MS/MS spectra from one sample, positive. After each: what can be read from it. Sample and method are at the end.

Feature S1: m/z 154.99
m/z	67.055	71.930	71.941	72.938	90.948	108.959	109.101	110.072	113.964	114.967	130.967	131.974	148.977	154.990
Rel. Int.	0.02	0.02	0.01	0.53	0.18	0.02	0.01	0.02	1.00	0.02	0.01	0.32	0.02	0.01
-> Likely inorganic or metal-containing ion. RT 4.4 min.

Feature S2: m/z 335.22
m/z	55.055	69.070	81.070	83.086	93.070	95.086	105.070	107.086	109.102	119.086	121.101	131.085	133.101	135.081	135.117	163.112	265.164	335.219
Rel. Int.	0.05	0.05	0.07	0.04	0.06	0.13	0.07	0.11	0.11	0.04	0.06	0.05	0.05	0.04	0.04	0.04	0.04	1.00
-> Small ions: 135.081 C9H11O+, 131.085 C10H11+, 119.086 C9H11+, 109.102 C8H13+, 107.086 C8H11+, 105.070 C8H9+, 95.086 C7H11+, 93.070 C7H9+, 83.086 C6H11+, 81.070 C6H9+, 69.070 C5H9+, 55.055 C4H7+. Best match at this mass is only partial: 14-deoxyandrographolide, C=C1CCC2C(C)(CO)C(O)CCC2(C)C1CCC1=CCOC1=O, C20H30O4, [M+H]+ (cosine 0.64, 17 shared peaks). RT 4.6 min.

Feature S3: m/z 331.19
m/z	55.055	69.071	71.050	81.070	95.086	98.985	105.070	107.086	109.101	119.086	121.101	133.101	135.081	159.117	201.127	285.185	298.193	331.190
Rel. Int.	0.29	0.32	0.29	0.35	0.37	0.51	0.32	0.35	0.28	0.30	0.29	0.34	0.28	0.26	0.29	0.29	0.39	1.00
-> Small ions: 135.081 C9H11O+, 119.086 C9H11+, 109.101 C8H13+, 107.086 C8H11+, 105.070 C8H9+, 95.086 C7H11+, 81.070 C6H9+, 71.050 C4H7O+, 69.071 C5H9+, 55.055 C4H7+. RT 4.5 min.

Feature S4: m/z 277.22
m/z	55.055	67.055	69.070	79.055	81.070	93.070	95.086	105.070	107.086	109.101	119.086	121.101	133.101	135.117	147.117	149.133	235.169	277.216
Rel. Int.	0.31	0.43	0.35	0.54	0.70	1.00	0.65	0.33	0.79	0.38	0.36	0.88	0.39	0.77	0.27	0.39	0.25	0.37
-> Small ions: 69.070 C5H9+, 67.055 C5H7+, 55.055 C4H7+. RT 4.5 min.

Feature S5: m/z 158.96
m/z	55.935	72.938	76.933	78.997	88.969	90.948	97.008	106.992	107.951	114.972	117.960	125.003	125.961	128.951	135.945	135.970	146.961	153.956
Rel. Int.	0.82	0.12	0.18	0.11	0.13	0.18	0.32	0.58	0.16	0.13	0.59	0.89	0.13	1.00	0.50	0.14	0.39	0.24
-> Likely inorganic or metal-containing ion. RT 4.5 min.

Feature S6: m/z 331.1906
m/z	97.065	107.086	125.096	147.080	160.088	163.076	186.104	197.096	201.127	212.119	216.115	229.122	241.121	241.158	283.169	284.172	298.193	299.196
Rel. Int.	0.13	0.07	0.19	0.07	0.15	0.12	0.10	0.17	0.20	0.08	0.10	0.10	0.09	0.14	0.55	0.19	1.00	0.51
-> Small ions: 125.096 C8H13O+, 107.086 C8H11+, 97.065 C6H9O+. RT 4.4 min.

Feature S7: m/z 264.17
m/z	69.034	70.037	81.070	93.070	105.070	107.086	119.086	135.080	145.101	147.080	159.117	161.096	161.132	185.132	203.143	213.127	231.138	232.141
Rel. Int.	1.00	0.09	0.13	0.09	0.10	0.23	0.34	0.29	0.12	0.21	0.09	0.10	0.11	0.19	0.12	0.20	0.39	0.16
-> Small ions: 161.132 C12H17+, 135.080 C9H11O+, 119.086 C9H11+, 107.086 C8H11+, 105.070 C8H9+, 93.070 C7H9+, 81.070 C6H9+, 69.034 C4H5O+. RT 4.5 min.

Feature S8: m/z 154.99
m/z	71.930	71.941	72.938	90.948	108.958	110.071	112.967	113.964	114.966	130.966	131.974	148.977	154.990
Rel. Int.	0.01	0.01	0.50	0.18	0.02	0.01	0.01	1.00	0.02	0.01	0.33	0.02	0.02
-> Likely inorganic or metal-containing ion. RT 4.5 min.

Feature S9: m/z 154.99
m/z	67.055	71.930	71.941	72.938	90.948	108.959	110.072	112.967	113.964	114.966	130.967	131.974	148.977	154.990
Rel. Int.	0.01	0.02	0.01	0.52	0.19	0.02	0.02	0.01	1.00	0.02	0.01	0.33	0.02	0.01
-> Likely inorganic or metal-containing ion. RT 4.4 min.

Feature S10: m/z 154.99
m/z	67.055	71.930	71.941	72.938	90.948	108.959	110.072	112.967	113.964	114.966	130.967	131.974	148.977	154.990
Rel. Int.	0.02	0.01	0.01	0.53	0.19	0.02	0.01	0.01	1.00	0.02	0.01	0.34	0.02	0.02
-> Likely inorganic or metal-containing ion. RT 4.5 min.

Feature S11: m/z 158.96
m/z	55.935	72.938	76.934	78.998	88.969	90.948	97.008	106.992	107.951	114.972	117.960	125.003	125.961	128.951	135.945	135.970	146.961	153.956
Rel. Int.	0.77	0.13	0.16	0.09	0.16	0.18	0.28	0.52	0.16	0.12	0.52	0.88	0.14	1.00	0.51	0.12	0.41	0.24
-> Likely inorganic or metal-containing ion. RT 4.4 min.

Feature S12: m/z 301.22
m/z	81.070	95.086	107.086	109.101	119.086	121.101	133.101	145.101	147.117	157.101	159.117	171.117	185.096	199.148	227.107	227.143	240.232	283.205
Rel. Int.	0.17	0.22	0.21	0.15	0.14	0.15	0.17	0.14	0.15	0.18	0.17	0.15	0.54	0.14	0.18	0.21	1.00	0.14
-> Small ions: 109.101 C8H13+, 95.086 C7H11+, 81.070 C6H9+. RT 4.4 min.

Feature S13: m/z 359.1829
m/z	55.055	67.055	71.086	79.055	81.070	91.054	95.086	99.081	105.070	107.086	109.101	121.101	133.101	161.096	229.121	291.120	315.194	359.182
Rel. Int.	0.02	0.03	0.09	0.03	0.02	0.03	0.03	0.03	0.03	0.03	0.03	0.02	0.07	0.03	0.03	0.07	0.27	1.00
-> Small ions: 109.101 C8H13+, 107.086 C8H11+, 105.070 C8H9+, 99.081 C6H11O+, 95.086 C7H11+, 91.054 C7H7+, 81.070 C6H9+, 79.055 C6H7+, 71.086 C5H11+, 67.055 C5H7+, 55.055 C4H7+. RT 4.4 min.

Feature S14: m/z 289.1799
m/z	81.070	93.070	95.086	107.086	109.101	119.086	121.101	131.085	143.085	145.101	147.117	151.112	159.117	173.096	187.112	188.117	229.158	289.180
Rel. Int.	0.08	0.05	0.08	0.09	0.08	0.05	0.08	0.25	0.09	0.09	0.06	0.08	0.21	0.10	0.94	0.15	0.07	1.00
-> Small ions: 151.112 C10H15O+, 143.085 C11H11+, 131.085 C10H11+, 119.086 C9H11+, 109.101 C8H13+, 107.086 C8H11+, 95.086 C7H11+, 93.070 C7H9+, 81.070 C6H9+. RT 4.5 min.

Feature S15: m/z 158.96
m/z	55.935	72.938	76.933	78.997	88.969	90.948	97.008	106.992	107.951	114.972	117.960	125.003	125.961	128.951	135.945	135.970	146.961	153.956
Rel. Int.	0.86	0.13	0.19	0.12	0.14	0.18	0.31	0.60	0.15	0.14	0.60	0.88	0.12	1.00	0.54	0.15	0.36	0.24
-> Likely inorganic or metal-containing ion. RT 4.4 min.

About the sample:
Source: Euphorbiaceae
Instrument: Q-Exactive Plus
Preparation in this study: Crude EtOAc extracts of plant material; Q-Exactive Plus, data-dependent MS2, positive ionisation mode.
Extract: ethyl acetate
Material: plant crude extract
Method: Q-Exactive Plus, ddMS2, positive mode
Setting: New Caledonia
Title: New Caledonian Euphorbiaceae part1
